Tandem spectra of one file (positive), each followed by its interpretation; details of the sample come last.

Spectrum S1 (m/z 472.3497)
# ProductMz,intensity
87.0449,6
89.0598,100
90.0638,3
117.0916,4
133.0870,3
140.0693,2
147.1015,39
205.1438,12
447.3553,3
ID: Main product ions: 205.1438 C10H21O4+, 147.1015 C7H15O3+, 89.0598 C4H9O2+. C22H50NO9+; most likely C22H46O9 as [M+NH4]+. No structure assigned. Likely class: Organooxygen compounds. Estimated probability 0.77. Elutes at 199 s.
Ranked candidates for C22H46O9 [M+NH4]+: CC(CO)OCC(C)OCC(C)OCC(C)OCC(C)OCC(C)OCCOCCO (in silico), p=0.14; none of these, p=0.86

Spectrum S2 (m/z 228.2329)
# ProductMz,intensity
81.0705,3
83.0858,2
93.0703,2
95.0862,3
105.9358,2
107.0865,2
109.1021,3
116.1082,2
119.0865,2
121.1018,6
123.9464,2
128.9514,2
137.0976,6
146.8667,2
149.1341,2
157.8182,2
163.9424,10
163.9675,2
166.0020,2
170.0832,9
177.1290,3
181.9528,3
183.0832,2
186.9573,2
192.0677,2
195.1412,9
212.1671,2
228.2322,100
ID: Best ion formula, uncertain: C14H30NO+. This scan alone may not settle the call. Elutes at 205 s.

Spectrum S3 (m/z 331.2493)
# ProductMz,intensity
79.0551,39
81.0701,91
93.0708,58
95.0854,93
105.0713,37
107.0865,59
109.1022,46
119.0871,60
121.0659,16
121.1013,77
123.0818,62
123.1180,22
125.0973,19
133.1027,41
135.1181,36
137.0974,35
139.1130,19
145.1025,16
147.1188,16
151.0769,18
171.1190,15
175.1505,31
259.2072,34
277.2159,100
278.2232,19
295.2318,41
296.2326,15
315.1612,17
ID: Main product ions: 277.2159 C18H29O2+, 95.0854 C7H11+, 81.0701 C6H9+. C18H35O5+; most likely C18H34O5 as [M+H]+. No structure assigned. Estimated probability 0.85. Elutes at 205 s.

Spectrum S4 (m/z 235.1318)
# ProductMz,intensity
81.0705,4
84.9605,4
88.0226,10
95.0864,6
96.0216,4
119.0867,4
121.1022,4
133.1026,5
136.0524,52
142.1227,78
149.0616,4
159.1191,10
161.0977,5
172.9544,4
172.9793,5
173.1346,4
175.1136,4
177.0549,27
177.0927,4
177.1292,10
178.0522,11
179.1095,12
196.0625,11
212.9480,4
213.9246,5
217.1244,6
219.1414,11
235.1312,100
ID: Fragments with one fitting formula: 142.1227 C8H16NO+, 95.0864 C7H11+. Elutes at 201 s.

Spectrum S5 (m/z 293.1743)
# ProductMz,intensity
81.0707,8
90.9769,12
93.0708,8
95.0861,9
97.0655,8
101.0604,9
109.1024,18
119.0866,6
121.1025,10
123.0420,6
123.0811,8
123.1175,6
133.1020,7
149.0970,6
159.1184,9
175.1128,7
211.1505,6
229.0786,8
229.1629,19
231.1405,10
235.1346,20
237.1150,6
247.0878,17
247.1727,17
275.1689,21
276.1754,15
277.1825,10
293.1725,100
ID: Fragments with one fitting formula: 101.0604 C5H9O2+, 97.0655 C6H9O+, 95.0861 C7H11+. Elutes at 206 s.

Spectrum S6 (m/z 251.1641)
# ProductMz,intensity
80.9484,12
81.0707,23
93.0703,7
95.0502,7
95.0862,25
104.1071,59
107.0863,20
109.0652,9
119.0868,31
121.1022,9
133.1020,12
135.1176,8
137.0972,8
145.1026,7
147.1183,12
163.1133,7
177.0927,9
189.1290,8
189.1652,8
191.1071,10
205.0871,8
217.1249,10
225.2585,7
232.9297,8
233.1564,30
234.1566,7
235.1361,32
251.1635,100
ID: The ion is C15H23O3+. This scan alone may not settle the call. Elutes at 199 s.

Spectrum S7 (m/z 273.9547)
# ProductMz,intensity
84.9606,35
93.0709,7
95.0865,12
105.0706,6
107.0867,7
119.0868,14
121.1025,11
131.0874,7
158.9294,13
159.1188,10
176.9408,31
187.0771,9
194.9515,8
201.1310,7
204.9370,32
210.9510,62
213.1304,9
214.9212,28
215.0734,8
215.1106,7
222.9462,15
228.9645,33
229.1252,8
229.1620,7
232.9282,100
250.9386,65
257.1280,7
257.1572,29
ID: Reads as inorganic or metal-containing ion. Estimated probability 0.80. Elutes at 199 s.

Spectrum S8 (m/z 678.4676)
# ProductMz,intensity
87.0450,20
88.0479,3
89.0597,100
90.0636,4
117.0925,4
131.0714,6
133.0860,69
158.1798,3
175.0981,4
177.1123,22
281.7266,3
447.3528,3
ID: C31H68NO14+; most likely C31H64O14 as [M+NH4]+. No structure assigned. This scan alone may not settle the call. Estimated probability 0.74. Elutes at 201 s.

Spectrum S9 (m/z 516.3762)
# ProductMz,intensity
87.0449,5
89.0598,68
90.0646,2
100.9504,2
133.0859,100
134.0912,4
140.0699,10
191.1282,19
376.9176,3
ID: Main product ions: 191.1282 C9H19O4+, 133.0859 C6H13O3+, 89.0598 C4H9O2+. Best ion formula, uncertain: C24H54NO10+. Likely class: Organooxygen compounds. Estimated probability 0.75. Elutes at 205 s.
Ranked candidates for C24H50O10 [M+NH4]+: CC(CO)OCC(C)OCC(C)OCC(C)OCC(C)OCC(C)OCCOCCOCCO (in silico), p=0.15; none of these, p=0.85

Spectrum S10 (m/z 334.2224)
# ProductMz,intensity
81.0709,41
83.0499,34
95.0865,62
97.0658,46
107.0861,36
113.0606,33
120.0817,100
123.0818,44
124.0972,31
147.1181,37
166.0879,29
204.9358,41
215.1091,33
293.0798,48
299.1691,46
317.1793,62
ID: Best ion formula, uncertain: C16H32NO6+. Another ion of the same compound would help confirm this. Elutes at 199 s.

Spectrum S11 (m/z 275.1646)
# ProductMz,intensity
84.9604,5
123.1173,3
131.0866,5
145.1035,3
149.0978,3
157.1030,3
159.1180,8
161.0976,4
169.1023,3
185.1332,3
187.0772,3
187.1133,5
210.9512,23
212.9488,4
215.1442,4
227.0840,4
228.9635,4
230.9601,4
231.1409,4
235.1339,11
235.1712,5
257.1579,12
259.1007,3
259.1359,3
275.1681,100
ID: Neutral losses: C2H4O2 to 215.1442. Fragments with one fitting formula: 123.1173 C9H15+. Elutes at 200 s.

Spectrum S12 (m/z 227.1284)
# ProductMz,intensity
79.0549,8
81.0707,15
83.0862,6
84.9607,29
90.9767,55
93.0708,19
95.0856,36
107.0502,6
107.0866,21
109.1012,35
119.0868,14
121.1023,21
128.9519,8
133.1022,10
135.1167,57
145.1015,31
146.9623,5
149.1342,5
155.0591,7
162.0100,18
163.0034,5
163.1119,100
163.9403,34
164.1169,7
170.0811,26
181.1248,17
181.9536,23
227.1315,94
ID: Neutral losses: CH2O2 + H2O to 163.1119, C5H8O4 to 95.0856, C6H10O4 to 81.0707. Fragments with one fitting formula: 163.1119 C11H15O+, 135.1167 C10H15+, 95.0856 C7H11+. Elutes at 201 s.

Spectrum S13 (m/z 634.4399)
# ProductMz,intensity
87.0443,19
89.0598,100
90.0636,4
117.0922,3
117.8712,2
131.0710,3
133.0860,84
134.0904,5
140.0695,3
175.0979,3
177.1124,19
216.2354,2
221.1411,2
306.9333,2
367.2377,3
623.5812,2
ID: Fragment formulas: 133.0860 C6H13O3+, 89.0598 C4H9O2+. Best ion formula, uncertain: C29H64NO13+. Estimated probability 0.66. Elutes at 198 s.
Ranked candidates for C29H60O13 [M+NH4]+: CC(CO)OCC(C)OCC(C)OCC(C)OCC(C)OCCOCCOCCOCCOCCOCCOCCO (in silico), p=0.13; CCC(C)COCCOCCOCCOCCOCCOCCOCCOCCOCCOCCOCCOCCO, p=0.04; none of these, p=0.83

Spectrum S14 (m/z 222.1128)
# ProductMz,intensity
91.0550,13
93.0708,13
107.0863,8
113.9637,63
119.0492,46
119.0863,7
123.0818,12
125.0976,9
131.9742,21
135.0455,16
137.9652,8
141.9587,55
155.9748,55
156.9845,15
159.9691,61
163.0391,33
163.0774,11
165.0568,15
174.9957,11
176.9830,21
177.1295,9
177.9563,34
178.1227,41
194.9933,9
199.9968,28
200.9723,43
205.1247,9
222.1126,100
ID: The ion is C12H16NO3+. This scan alone may not settle the call. Some main peaks are unassigned, so the spectrum may be mixed. Elutes at 200 s.

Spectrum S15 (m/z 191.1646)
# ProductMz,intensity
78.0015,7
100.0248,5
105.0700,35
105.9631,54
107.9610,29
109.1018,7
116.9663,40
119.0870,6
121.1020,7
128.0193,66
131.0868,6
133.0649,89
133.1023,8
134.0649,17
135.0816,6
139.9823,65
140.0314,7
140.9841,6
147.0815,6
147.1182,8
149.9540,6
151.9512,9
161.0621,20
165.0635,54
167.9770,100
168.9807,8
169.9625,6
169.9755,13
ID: Unassigned. Elutes at 205 s.

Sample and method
Organism: Zea mays with Bacillus subtilis
Mass spectrometer: Q-Exactive
Preparation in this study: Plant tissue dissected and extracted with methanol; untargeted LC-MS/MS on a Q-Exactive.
Material: corn plant tissue
Treatment: Bacillus subtilis inoculation
Extract: methanol
Project: Corn-Bacillus Interaction V
Keywords: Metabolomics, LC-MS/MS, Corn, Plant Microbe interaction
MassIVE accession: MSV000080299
